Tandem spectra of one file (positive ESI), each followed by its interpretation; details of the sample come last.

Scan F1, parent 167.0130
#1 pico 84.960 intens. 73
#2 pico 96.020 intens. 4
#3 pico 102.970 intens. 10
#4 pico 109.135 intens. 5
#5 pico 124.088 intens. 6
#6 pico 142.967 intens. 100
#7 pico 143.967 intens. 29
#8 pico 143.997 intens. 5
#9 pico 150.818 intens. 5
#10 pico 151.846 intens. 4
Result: Reads as inorganic or metal-containing ion. Elutes at 6 s.

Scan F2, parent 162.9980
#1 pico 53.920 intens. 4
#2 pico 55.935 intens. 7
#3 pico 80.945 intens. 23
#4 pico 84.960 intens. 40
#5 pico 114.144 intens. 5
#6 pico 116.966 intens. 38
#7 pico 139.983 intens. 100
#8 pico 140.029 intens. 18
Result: Reads as inorganic or metal-containing ion. Elutes at 9 s.

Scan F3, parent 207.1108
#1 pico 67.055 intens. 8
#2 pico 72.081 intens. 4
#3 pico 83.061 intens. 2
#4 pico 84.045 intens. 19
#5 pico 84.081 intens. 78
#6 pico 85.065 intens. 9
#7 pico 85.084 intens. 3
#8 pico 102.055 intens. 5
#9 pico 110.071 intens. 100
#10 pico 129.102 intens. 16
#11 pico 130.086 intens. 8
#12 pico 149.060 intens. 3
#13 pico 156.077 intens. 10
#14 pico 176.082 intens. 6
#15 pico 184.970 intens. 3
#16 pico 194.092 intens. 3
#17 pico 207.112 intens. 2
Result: Ion formula probably C9H16N2NaO2+. This ion alone may not settle the call. Elutes at 13 s.
Peaks:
- 67.055 C5H7+ loss of C4H9N2NaO2
- 84.045 C4H6NO+ loss of C5H10NNaO
- 84.081 C5H10N+ loss of C4H6NNaO2
- 85.065 C5H9O+ loss of C4H7N2NaO
- 102.055 C4H8NO2+ loss of C5H8NNa
- 129.102 C6H13N2O+ loss of C3H3NaO
- 130.086 C6H12NO2+ loss of C3H4NNa
- 207.112 precursor

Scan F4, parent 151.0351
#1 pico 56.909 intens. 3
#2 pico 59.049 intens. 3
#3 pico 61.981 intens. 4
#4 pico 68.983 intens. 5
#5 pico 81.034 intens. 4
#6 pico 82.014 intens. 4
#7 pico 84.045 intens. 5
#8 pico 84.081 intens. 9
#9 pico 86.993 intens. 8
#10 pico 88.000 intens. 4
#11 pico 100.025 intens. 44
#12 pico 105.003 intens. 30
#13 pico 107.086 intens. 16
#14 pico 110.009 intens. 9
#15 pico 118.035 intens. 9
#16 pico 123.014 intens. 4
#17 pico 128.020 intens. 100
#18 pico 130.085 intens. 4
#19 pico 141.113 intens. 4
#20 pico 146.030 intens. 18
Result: Likely magnesium adduct ion: MgC5H7N2O2+. Elutes at 13 s.

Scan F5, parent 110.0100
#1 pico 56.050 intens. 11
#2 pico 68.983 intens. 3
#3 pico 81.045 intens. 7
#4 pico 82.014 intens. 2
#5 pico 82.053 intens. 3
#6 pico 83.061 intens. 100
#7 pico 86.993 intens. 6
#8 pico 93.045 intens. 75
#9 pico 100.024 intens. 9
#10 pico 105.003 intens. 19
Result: Not annotated. Elutes at 13 s.

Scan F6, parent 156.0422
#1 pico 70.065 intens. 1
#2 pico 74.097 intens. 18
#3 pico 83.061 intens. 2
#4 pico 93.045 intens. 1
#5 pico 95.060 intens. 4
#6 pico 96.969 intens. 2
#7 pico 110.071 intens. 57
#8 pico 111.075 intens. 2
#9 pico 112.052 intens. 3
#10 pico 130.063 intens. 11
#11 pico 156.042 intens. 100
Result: Reads as inorganic or metal-containing ion. A better scan would help confirm this. Elutes at 14 s.

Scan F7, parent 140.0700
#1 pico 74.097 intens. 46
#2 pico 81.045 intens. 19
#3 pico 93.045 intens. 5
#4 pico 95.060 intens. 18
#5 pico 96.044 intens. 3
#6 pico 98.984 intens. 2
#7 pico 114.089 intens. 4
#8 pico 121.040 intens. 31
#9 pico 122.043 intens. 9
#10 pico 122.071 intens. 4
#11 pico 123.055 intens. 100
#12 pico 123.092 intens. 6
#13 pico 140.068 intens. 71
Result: Fragments with one fitting formula: 95.060 C5H7N2+, 81.045 C4H5N2+, 74.097 C4H12N+. Elutes at 15 s.

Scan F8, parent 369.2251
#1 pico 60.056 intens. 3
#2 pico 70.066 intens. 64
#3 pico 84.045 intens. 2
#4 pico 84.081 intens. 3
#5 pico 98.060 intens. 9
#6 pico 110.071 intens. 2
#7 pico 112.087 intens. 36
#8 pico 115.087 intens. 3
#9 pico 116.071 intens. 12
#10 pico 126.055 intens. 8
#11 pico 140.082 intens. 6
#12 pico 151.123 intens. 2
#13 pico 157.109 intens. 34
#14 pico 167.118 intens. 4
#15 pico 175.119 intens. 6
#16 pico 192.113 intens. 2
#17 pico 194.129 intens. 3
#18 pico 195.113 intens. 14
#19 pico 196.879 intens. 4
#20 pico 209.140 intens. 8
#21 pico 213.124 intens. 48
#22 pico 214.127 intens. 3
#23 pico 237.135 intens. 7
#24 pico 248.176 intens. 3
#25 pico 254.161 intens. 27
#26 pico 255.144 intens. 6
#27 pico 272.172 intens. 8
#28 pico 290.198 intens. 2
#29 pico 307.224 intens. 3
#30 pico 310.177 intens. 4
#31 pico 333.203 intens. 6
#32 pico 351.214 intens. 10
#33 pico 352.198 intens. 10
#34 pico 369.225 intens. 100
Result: [M+H]+ of C16H28N6O4; probably H-arg-pro-pro-oh sulfate salt, NC(N)=NCCCC(N)C(=O)N1CCCC1C(=O)N1CCCC1C(=O)O or a near isomer. Class: Polypeptides. Elutes at 18 s.
Peaks:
- 70.066 C4H8N+
- 84.081 C5H10N+
- 98.060 C5H8NO+
- 112.087 C5H10N3+
- 115.087 C5H11N2O+
- 116.071 C5H10NO2+
- 126.055 C6H8NO2+
- 140.082 C6H10N3O+
- 157.109 C6H13N4O+
- 167.118 C9H15N2O+
- 175.119 C6H15N4O2+ loss of C10H14N2O2
- 194.129 C10H16N3O+ loss of C6H13N3O3
- 195.113 C10H15N2O2+ loss of C6H14N4O2
- 209.140 C10H17N4O+ loss of C6H12N2O3
- 213.124 C10H17N2O3+ loss of C6H12N4O
- 237.135 C11H17N4O2+ loss of C5H12N2O2
- 248.176 C14H22N3O+ loss of C2H7N3O3
- 254.161 C11H20N5O2+ loss of C5H9NO2
- 272.172 C11H22N5O3+ loss of C5H7NO
- 310.177 C15H24N3O4+ loss of CH5N3
- 333.203 C16H25N6O2+ loss of 2 H2O
- 351.214 C16H27N6O3+ loss of H2O
- 352.198 C16H26N5O4+ loss of NH3
- 369.225 precursor
Candidates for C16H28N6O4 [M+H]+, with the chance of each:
- H-arg-pro-pro-oh sulfate salt, NC(N)=NCCCC(N)C(=O)N1CCCC1C(=O)N1CCCC1C(=O)O, p=0.76
- not listed, p=0.24

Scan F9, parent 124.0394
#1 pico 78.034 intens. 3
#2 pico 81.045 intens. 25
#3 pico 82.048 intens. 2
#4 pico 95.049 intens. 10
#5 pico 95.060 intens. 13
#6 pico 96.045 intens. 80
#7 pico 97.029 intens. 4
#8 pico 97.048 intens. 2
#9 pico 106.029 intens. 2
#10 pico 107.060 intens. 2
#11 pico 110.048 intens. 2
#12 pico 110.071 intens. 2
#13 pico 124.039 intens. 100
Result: C6H6NO2+; most likely C6H5NO2 as [M+H]+. No structure assigned. Elutes at 19 s.
Peaks:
- 96.045 C5H6NO+ loss of CO
- 97.029 C5H5O2+ loss of HCN
- 124.039 precursor
Candidates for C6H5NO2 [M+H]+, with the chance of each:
- 5-iminocyclohex-3-ene-1,2-dione, N=C1C=CC(=O)C(=O)C1, p=0.06
- 6-iminocyclohex-3-ene-1,2-dione, N=C1CC=CC(=O)C1=O, p=0.06
- not listed, p=0.88

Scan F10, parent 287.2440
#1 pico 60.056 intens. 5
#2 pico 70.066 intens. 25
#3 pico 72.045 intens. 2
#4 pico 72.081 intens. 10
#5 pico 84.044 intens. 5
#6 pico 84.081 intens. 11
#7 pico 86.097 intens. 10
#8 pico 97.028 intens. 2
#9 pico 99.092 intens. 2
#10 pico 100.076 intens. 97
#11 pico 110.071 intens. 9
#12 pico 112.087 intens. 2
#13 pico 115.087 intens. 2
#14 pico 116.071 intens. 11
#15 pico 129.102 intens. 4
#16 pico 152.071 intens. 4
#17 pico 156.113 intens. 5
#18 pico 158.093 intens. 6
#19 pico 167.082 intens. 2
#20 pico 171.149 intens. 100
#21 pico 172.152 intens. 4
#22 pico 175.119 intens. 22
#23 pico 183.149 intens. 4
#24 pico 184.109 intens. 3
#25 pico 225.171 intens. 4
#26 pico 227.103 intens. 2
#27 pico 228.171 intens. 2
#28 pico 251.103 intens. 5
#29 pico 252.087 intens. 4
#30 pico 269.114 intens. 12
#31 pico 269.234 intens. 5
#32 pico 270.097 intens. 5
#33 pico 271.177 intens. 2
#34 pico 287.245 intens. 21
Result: [M+H]+ of C14H30N4O2; best candidate, uncertain: N1,N12-Diacetylspermine, CC(=O)NCCCNCCCCNCCCNC(C)=O. Class: Carboximidic acids and derivatives. Elutes at 19 s.
Peaks:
- 70.066 C4H8N+
- 72.081 C4H10N+
- 84.044 C4H6NO+
- 84.081 C5H10N+
- 86.097 C5H12N+
- 100.076 C5H10NO+ loss of C9H21N3O
- 110.071 C5H8N3+ loss of C9H23NO2
- 116.071 C5H10NO2+ loss of C9H21N3
- 152.071 C8H10NO2+ loss of C6H21N3
- 156.113 C7H14N3O+ loss of C7H17NO
- 158.093 C6H12N3O2+ loss of C8H19N
- 171.149 C9H19N2O+ loss of C5H12N2O
- 175.119 C6H15N4O2+ loss of C8H16
- 269.234 C14H29N4O+ loss of H2O
- 287.245 precursor
Candidates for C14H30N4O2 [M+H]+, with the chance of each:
- N1,N12-Diacetylspermine, CC(=O)NCCCNCCCCNCCCNC(C)=O, p=0.70
- not listed, p=0.30

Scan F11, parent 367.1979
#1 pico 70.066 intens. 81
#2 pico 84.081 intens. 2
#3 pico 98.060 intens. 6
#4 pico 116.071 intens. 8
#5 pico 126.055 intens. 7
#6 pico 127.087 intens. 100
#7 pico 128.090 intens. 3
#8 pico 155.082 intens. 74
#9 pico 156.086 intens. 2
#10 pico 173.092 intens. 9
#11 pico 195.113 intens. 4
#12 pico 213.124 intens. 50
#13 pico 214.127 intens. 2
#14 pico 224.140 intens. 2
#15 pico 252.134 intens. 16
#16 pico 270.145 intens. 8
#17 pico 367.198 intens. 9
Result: Tentatively NCC(=O)N1CCCC1C(=O)N1CCCC1C(=O)N1CCCC1C(=O)O or a related isomer (C17H26N4O5, [M+H]+). Class: Polypeptides. Elutes at 23 s.
Peaks:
- 70.066 C4H8N+
- 98.060 C5H8NO+
- 116.071 C5H10NO2+
- 126.055 C6H8NO2+
- 127.087 C6H11N2O+
- 155.082 C7H11N2O2+
- 173.092 C7H13N2O3+ loss of C10H14N2O2
- 195.113 C10H15N2O2+ loss of C7H12N2O3
- 213.124 C10H17N2O3+ loss of C7H10N2O2
- 252.134 C12H18N3O3+ loss of C5H9NO2
- 270.145 C12H20N3O4+ loss of C5H7NO
- 367.198 precursor
Candidates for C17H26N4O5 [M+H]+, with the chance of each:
- NCC(=O)N1CCCC1C(=O)N1CCCC1C(=O)N1CCCC1C(=O)O, p=0.65
- not listed, p=0.35

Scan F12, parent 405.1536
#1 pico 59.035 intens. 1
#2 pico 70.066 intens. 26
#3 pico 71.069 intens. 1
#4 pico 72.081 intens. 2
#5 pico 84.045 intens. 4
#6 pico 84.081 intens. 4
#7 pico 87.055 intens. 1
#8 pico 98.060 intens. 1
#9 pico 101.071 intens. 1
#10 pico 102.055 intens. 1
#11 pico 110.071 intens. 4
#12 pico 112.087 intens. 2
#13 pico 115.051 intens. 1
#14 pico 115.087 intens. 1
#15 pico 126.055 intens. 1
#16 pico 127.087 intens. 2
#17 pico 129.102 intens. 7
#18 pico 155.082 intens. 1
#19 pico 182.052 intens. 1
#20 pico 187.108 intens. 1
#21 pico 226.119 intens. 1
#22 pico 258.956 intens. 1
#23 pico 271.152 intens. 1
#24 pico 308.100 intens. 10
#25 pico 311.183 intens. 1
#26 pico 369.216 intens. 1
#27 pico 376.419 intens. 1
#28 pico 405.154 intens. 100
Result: Ion formula probably C17H26KN4O5+. Elutes at 24 s.
Peaks:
- 70.066 C4H8N+
- 72.081 C4H10N+
- 84.045 C4H6NO+
- 84.081 C5H10N+
- 110.071 C5H8N3+
- 112.087 C5H10N3+
- 115.051 C4H7N2O2+
- 115.087 C5H11N2O+
- 126.055 C6H8NO2+
- 127.087 C6H11N2O+
- 129.102 C6H13N2O+
- 226.119 C10H16N3O3+ loss of C7H10KNO2
- 308.100 C12H19KN3O4+ loss of C5H7NO
- 405.154 precursor

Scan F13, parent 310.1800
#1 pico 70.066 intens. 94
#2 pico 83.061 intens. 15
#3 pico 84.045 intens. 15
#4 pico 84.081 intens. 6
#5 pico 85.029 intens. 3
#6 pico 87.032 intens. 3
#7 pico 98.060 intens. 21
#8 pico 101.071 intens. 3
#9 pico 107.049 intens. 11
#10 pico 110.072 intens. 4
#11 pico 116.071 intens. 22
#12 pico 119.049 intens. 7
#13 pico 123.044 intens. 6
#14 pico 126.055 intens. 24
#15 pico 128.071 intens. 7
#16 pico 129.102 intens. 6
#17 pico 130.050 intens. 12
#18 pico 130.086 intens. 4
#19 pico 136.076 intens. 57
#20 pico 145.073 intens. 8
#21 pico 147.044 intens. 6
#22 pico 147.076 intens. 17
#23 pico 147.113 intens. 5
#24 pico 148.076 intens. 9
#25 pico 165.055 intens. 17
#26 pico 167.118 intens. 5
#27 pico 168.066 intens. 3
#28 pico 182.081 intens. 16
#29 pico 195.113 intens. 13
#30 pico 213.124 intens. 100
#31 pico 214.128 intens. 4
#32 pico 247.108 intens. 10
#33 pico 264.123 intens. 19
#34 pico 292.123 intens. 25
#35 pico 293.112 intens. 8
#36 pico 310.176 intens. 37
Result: Fragments with one fitting formula: 147.076 C5H11N2O3+, 136.076 C8H10NO+, 128.071 C6H10NO2+, 126.055 C6H8NO2+, 123.044 C7H7O2+, 116.071 C5H10NO2+, 107.049 C7H7O+, 98.060 C5H8NO+, 84.081 C5H10N+, 84.045 C4H6NO+, 83.061 C4H7N2+, 70.066 C4H8N+. Ranked ion formulas (unconfirmed): C12H28N3O4S+, score 0.12. Elutes at 24 s.

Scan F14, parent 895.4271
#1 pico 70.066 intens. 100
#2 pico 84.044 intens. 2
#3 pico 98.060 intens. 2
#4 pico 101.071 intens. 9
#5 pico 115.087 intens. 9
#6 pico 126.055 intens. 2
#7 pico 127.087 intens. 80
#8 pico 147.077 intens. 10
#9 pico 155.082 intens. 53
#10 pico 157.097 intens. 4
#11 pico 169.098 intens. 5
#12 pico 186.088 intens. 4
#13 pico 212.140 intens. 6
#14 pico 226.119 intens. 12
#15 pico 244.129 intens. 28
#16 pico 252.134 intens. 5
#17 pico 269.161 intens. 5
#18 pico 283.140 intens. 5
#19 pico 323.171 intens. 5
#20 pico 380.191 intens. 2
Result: Ion formula probably C37H59N12O14+. Elutes at 25 s.
Peaks:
- 70.066 C4H8N+
- 101.071 C4H9N2O+
- 115.087 C5H11N2O+
- 127.087 C6H11N2O+
- 147.077 C5H11N2O3+
- 155.082 C7H11N2O2+
- 169.098 C8H13N2O2+
- 186.088 C7H12N3O3+
- 212.140 C10H18N3O2+
- 226.119 C10H16N3O3+
- 244.129 C10H18N3O4+
- 252.134 C12H18N3O3+

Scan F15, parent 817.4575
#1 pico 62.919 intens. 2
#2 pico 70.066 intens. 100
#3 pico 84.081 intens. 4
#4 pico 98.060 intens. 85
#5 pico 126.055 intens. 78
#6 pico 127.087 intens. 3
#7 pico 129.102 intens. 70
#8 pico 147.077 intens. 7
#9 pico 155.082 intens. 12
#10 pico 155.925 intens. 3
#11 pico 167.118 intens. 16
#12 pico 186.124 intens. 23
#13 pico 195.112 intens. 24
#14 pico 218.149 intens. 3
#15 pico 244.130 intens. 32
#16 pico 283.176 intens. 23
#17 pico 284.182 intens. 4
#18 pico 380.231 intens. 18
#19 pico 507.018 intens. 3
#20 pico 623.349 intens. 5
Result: C38H61N10O10+; most likely C38H60N10O10 as [M+H]+. No structure assigned. Class: Polypeptides. Elutes at 27 s.
Peaks:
- 70.066 C4H8N+
- 98.060 C5H8NO+
- 126.055 C6H8NO2+
- 129.102 C6H13N2O+
- 147.077 C5H11N2O3+
- 155.082 C7H11N2O2+
- 167.118 C9H15N2O+
- 186.124 C8H16N3O2+
- 195.112 C10H15N2O2+

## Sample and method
Organism or sample type: Homo sapiens
MS platform: Q Exactive
Study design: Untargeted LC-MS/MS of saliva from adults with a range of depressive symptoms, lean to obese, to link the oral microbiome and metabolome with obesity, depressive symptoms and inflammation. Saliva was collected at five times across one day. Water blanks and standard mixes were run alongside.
Time: 19:00 h
Extract: 80% methanol
Material: saliva
Project: SEED - Saliva Dataset
